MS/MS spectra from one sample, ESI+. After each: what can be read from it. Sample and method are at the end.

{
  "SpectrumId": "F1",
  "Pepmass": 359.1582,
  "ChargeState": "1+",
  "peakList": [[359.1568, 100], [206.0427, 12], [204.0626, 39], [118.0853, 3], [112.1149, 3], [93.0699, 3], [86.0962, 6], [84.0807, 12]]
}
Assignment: Ion formula probably C17H24N2NaO5+. Retention 191 s.
Peak assignments: m/z 84.0807 C5H10N+; m/z 86.0962 C5H12N+; m/z 93.0699 C7H9+; m/z 118.0853 C5H12NO2+; m/z 204.0626 C9H11NNaO3+ loss of C8H13NO2; m/z 206.0427 C8H9NNaO4+ loss of C9H15NO; m/z 359.1568 precursor

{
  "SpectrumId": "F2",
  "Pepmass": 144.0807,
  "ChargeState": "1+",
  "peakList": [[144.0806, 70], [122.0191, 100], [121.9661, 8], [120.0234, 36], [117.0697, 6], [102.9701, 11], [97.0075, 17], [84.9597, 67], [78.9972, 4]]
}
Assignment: Composition C10H10N+; not identified further. Another ion of the same compound would help confirm this. Some main peaks are unassigned, so the spectrum may be mixed. Retention 191 s.

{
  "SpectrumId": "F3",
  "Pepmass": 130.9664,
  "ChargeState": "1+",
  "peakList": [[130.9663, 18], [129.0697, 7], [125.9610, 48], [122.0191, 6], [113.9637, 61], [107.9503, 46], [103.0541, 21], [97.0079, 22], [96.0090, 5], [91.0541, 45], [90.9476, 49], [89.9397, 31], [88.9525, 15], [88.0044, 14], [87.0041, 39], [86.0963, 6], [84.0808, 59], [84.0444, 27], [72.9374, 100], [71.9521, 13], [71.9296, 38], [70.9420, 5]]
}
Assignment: Reads as inorganic or metal-containing ion. Retention 192 s.

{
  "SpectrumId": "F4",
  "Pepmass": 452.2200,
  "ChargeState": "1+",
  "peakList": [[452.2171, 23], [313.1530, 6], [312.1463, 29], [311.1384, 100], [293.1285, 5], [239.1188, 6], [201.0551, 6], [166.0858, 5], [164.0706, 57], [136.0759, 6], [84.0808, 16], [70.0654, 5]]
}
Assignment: Ion formula probably C30H30NO3+. Possibly formed in the source. Some main peaks are unassigned, so the spectrum may be mixed. Retention 190 s.

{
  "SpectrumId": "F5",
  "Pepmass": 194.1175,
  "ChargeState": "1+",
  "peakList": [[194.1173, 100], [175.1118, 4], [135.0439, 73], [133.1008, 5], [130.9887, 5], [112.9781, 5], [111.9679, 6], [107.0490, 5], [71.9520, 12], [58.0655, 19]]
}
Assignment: Likely formula C11H16NO2 ([M]+, ion C11H16NO2+). Retention 189 s.
Ranked candidates for C11H16NO2 [M]+: (4-carboxyphenyl)methyl-trimethylazanium, C[N+](C)(C)Cc1ccc(C(=O)O)cc1, p=48%; (3-carboxyphenyl)methyl-trimethylazanium, C[N+](C)(C)Cc1cccc(C(=O)O)c1, p=3%; not listed, p=49%
Peak assignments: m/z 58.0655 C3H8N+ loss of C8H8O2; m/z 107.0490 C7H7O+ loss of C4H9NO; m/z 133.1008 C10H13+ loss of CH3NO2; m/z 135.0439 C8H7O2+ loss of C3H9N; m/z 194.1173 precursor

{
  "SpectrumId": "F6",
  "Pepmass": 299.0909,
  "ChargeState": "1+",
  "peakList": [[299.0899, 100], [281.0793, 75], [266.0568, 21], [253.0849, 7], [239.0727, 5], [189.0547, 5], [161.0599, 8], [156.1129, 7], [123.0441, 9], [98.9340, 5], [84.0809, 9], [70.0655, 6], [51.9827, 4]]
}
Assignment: Precursor loses H2O to 281.0793. Small ions: 156.1129 C7H14N3O+, 123.0441 C7H7O2+, 84.0809 C5H10N+, 70.0655 C4H8N+. Retention 191 s.

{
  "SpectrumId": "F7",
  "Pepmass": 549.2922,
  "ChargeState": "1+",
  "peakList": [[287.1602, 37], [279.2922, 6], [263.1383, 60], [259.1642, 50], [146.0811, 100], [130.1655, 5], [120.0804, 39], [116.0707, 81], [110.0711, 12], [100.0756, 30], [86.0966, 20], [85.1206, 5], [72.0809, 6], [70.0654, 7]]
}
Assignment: Ion formula probably C27H41N4O8+. Retention 190 s.
Peak assignments: m/z 70.0654 C4H8N+; m/z 72.0809 C4H10N+; m/z 86.0966 C5H12N+; m/z 100.0756 C5H10NO+; m/z 110.0711 C5H8N3+; m/z 116.0707 C5H10NO2+; m/z 120.0804 C8H10N+; m/z 146.0811 C6H12NO3+; m/z 259.1642 C12H23N2O4+; m/z 263.1383 C14H19N2O3+; m/z 287.1602 C13H23N2O5+

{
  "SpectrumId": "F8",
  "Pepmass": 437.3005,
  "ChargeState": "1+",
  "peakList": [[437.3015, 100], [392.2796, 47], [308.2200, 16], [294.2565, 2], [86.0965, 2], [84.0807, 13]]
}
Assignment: Precursor loses CH3NO to 392.2796. Small ions: 84.0807 C5H10N+. Often a marker: 84.0807 (lysine or pipecolate immonium); isomers are possible. Retention 189 s.

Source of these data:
Sample origin: Mus musculus
Acquired on: Q Exactive
Preparation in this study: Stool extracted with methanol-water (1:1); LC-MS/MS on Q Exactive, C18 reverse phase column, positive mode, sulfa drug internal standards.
Sample: latitude and longitude as deposited: 42.06 N, 87.67 W; time: pre sleep deprivation; sleep: sleep deprivation; strain: C57BL/6N; material: stool; treatment: MV; method: C18 reverse phase, positive mode, Q Exactive; extract: methanol-water (1:1)
Study: ONR Primary - Stool
Tags: sleep, GNPS, ONR, Stool, Metabolomics
